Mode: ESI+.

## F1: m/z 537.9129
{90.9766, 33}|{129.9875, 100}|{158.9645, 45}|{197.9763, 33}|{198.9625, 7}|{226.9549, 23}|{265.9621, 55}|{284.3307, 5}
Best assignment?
Likely inorganic or metal-containing ion. Observed at 11.8 min.

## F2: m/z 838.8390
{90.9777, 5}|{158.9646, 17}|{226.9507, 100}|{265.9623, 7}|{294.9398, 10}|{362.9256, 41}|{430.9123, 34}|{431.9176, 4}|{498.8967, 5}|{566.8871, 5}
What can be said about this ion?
Reads as salt cluster ion (C12H8O20F6Na11+). Observed at 11.8 min.

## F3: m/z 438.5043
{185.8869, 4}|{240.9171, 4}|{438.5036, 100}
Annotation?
Tentative composition C30H64N+. This scan alone may not settle the call. Observed at 12.1 min.

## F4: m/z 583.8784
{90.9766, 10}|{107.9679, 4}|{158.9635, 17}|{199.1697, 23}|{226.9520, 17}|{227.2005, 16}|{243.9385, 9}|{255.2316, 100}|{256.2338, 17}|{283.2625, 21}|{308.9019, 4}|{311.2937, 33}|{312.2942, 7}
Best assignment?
Likely inorganic or metal-containing ion. This scan alone may not settle the call. Observed at 12.1 min.

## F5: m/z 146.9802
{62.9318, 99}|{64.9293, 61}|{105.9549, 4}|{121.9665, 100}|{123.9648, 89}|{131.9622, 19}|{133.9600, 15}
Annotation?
Likely inorganic or metal-containing ion. Observed at 12.1 min.

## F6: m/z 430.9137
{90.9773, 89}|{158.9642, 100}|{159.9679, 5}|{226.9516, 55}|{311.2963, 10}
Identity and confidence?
Reads as salt cluster ion (C6H6O12Na7+). Observed at 12.2 min.

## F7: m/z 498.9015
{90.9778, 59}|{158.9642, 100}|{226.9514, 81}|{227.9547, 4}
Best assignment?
Reads as salt cluster ion (C7H3O10F6Na6+). Observed at 12.2 min.

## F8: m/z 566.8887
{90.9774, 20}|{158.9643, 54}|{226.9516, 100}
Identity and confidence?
Likely inorganic or metal-containing ion. Observed at 12.2 min.

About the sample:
Organism or sample type: Mus musculus
Mass spectrometer: impact
Study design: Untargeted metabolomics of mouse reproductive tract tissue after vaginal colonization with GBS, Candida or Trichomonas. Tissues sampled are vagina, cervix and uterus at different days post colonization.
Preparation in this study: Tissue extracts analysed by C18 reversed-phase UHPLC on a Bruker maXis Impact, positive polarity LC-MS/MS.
Treatment: GBS colonization
Material: vagina
Method: C18 RP-UHPLC positive maXis Impact
Tags: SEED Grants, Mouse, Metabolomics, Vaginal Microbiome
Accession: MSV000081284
